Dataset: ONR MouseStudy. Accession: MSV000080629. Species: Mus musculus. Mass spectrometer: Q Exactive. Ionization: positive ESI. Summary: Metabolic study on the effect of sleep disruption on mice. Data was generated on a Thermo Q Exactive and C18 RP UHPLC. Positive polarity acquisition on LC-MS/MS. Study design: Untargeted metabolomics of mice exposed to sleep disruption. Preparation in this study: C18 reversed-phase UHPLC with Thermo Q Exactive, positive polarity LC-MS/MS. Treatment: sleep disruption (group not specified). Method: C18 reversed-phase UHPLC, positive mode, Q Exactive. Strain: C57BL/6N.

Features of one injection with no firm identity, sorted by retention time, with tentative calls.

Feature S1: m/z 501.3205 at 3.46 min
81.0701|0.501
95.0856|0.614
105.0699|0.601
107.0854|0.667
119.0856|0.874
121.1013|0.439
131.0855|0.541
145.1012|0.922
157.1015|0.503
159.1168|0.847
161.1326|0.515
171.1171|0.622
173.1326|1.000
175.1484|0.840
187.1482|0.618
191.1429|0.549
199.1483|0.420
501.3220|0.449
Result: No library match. Formula: undetermined. Fragments with one fitting formula: 173.1326 C13H17+, 171.1171 C13H15+, 161.1326 C12H17+, 159.1168 C12H15+, 157.1015 C12H13+, 145.1012 C11H13+, 131.0855 C10H11+, 119.0856 C9H11+, 107.0854 C8H11+, 105.0699 C8H9+, 95.0856 C7H11+, 81.0701 C6H9+.

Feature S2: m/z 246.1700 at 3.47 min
81.0701|0.064 <C6H9+>
91.0541|0.025
105.0699|0.050 <C8H9+>
119.0854|0.036
121.1013|0.044
123.1169|0.052 <C9H15+>
124.0869|0.334
133.1010|0.024
147.1167|0.306 <C11H15+ (CH9NO4 lost)>
148.1200|0.030
157.1013|0.038
165.1273|0.167 <C11H17O+ (CH7NO3 lost)>
166.1306|0.024
175.1118|0.065 <C12H15O+ (H9NO3 lost)>
193.1215|0.034
211.1324|0.040 <C12H19O3+ (H2O + NH3 lost)>
229.1434|1.000 <C12H21O4+ (NH3 lost)>
230.1467|0.154
Result: A weak lead: FA 12:2;O2, C12H20O4, [M+NH4]+.

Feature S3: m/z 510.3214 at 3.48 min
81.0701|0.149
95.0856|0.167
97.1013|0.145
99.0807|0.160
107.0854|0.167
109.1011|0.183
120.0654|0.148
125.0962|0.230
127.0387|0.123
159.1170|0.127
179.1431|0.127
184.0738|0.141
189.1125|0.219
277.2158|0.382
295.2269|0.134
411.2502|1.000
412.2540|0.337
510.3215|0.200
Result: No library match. Formula: undetermined. Fragments with one fitting formula: 159.1170 C12H15+, 120.0654 C4H10NO3+, 109.1011 C8H13+, 107.0854 C8H11+, 97.1013 C7H13+, 95.0856 C7H11+, 81.0701 C6H9+.

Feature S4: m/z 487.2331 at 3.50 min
81.0701|0.201 <C6H9+>
95.0855|0.199 <C7H11+>
103.0389|0.703 <C4H7O3+>
107.0856|0.221 <C8H11+>
109.1009|0.235 <C8H13+>
119.0856|0.213 <C9H11+>
133.1012|0.179 <C10H13+>
145.1011|0.281 <C11H13+>
147.1169|0.239 <C11H15+>
159.1165|0.275 <C12H15+>
197.1328|0.191 <C15H17+>
243.1379|0.658 <C16H19O2+>
307.2414|0.540 <C23H31+>
335.2362|0.276
353.2475|1.000
354.2527|0.236
371.2583|0.431
389.2687|0.252 <C24H37O4+ (H2O4S lost)>
Result: C24H39O8S+; most likely C24H38O8S as [M+H]+. No structure assigned. Class: Steroids and steroid derivatives.

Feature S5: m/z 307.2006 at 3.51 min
55.0548|0.026
83.0857|0.044 <C6H11+>
122.0964|0.316 <C8H12N+>
123.0998|0.028
126.0913|0.069 <C7H12NO+>
164.1071|0.117 <C10H14NO+>
182.1176|1.000 <C10H16NO2+>
183.1210|0.115
247.1804|0.184 <C15H23N2O+ (C2H4O2 lost)>
248.1837|0.034
307.2009|0.099 <C17H27N2O3+ (precursor)>
Result: Best ion formula, uncertain: C17H27N2O3+.

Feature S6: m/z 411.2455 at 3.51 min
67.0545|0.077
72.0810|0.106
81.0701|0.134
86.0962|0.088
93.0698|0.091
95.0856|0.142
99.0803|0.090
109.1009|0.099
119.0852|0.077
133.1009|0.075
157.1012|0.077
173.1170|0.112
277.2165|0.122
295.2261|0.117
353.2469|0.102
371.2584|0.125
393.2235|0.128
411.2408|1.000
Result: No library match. Formula: undetermined. Fragments with one fitting formula: 157.1012 C12H13+, 133.1009 C10H13+, 119.0852 C9H11+, 109.1009 C8H13+, 95.0856 C7H11+, 93.0698 C7H9+, 86.0962 C5H12N+, 81.0701 C6H9+, 72.0810 C4H10N+, 67.0545 C5H7+. Commonly read as 86.0962 (leucine or isoleucine immonium), though other structures fit.

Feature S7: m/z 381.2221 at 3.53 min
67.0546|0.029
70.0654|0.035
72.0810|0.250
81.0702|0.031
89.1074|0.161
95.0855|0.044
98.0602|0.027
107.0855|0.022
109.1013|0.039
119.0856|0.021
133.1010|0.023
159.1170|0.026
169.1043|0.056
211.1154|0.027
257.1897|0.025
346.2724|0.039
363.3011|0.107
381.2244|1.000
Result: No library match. Formula: undetermined. Fragments with one fitting formula: 159.1170 C12H15+, 133.1010 C10H13+, 119.0856 C9H11+, 109.1013 C8H13+, 107.0855 C8H11+, 95.0855 C7H11+, 89.1074 C4H13N2+, 81.0702 C6H9+, 72.0810 C4H10N+, 70.0654 C4H8N+, 67.0546 C5H7+.

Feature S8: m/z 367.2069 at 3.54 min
69.0701|0.051 <C5H9+>
81.0699|0.066 <C6H9+>
95.0857|0.107 <C7H11+>
107.0853|0.069 <C8H11+>
109.1011|0.063 <C8H13+>
119.0855|0.071 <C9H11+>
121.1013|0.034
126.0217|0.078
148.0967|0.095
219.1745|0.270 <C15H23O+>
220.1775|0.054
275.2001|0.064
330.1728|0.089
331.1896|0.060
332.2230|0.073
349.1985|0.134 <C18H30NaO5+ (H2O lost)>
350.2357|0.108
367.2087|1.000 <C18H32NaO6+ (precursor)>
Result: C18H32NaO6+; most likely C18H32O6 as [M+Na]+. No structure assigned. A better scan would help confirm this.

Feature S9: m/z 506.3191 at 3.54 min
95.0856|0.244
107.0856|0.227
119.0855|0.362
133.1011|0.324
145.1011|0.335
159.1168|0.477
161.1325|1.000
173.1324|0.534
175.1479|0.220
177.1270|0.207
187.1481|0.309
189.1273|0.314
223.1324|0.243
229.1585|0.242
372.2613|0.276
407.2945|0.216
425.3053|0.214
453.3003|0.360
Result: C29H45O7+; most likely C29H44O7 as [M+H]+. No structure assigned. The selected precursor is its M+1 isotope peak.

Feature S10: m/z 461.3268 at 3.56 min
81.0701|0.793 <C6H9+>
95.0855|0.695 <C7H11+>
105.0698|0.483 <C8H9+>
107.0854|0.452 <C8H11+>
119.0855|0.712 <C9H11+>
121.1010|0.444
126.0220|0.934
131.0854|0.456 <C10H11+>
133.1009|0.595 <C10H13+>
145.1011|0.584 <C11H13+>
147.1168|0.491 <C11H15+>
157.1013|0.463 <C12H13+>
159.1168|1.000 <C12H15+>
161.1325|0.709 <C12H17+>
173.1326|1.000 <C13H17+>
187.1479|0.486 <C14H19+>
319.2416|0.455
337.2523|0.922
Result: The ion is C28H45O5+. A better scan would help confirm this.

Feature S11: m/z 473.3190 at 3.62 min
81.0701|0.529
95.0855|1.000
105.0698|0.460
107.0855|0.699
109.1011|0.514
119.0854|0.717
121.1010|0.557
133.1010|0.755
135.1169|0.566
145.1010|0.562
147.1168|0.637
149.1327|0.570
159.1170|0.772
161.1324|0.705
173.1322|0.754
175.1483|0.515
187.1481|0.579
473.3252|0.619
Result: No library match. Ranked ion formulas (unconfirmed): C36H41+ (100% of fragment height). Fragments with one fitting formula: 173.1322 C13H17+, 161.1324 C12H17+, 159.1170 C12H15+, 149.1327 C11H17+, 147.1168 C11H15+, 145.1010 C11H13+, 135.1169 C10H15+, 133.1010 C10H13+, 119.0854 C9H11+, 109.1011 C8H13+, 107.0855 C8H11+, 105.0698 C8H9+, 95.0855 C7H11+, 81.0701 C6H9+.

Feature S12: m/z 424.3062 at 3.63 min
81.0701|0.035
95.0856|0.061 <C7H11+>
107.0853|0.043 <C8H11+>
109.1013|0.037
121.1012|0.046
145.1011|0.046 <C11H13+>
157.1013|0.055 <C12H13+>
159.1168|0.059 <C12H15+>
211.1479|0.045 <C16H19+>
245.1536|0.035
317.2264|0.042
335.2371|0.144 <C24H31O+ (H11NO4 lost)>
353.2475|0.496 <C24H33O2+ (H9NO3 lost)>
354.2506|0.094
371.2581|1.000 <C24H35O3+ (2 H2O + NH3 lost)>
372.2616|0.262
389.2695|0.054 <C24H37O4+ (H2O + NH3 lost)>
424.3093|0.061 <C24H42NO5+ (precursor)>
Result: The ion is C24H42NO5+. A better scan would help confirm this.

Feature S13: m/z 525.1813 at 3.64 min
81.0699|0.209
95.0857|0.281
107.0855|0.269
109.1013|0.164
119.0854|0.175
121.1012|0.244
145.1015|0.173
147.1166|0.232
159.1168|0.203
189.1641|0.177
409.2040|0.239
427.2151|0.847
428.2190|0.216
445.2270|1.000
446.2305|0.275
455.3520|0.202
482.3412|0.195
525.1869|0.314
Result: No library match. Formula: undetermined. Mass differences fit SO3 to 445.2270. Fragments with one fitting formula: 159.1168 C12H15+, 147.1166 C11H15+, 145.1015 C11H13+, 119.0854 C9H11+, 109.1013 C8H13+, 107.0855 C8H11+, 95.0857 C7H11+, 81.0699 C6H9+.

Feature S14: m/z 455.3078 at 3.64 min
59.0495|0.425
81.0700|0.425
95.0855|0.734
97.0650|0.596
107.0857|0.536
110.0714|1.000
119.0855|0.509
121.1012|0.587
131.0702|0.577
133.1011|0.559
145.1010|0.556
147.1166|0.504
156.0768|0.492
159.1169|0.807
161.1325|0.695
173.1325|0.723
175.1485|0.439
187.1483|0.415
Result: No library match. Formula: undetermined. Fragments with one fitting formula: 173.1325 C13H17+, 161.1325 C12H17+, 159.1169 C12H15+, 147.1166 C11H15+, 145.1010 C11H13+, 133.1011 C10H13+, 119.0855 C9H11+, 107.0857 C8H11+, 95.0855 C7H11+, 81.0700 C6H9+, 59.0495 C3H7O+.

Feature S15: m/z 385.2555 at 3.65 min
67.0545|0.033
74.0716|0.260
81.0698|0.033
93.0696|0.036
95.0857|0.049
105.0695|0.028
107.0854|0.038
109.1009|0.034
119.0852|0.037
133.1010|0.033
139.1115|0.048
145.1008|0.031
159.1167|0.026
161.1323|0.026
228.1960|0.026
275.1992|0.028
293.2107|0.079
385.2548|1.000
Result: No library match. Ranked ion formulas (unconfirmed): C17H33N6O4+ (100% of fragment height); C21H37O6+ (92% of fragment height). Fragments with one fitting formula: 161.1323 C12H17+, 159.1167 C12H15+, 145.1008 C11H13+, 133.1010 C10H13+, 119.0852 C9H11+, 109.1009 C8H13+, 107.0854 C8H11+, 105.0695 C8H9+, 95.0857 C7H11+, 93.0696 C7H9+, 81.0698 C6H9+, 74.0716 C2H8N3+, 67.0545 C5H7+.
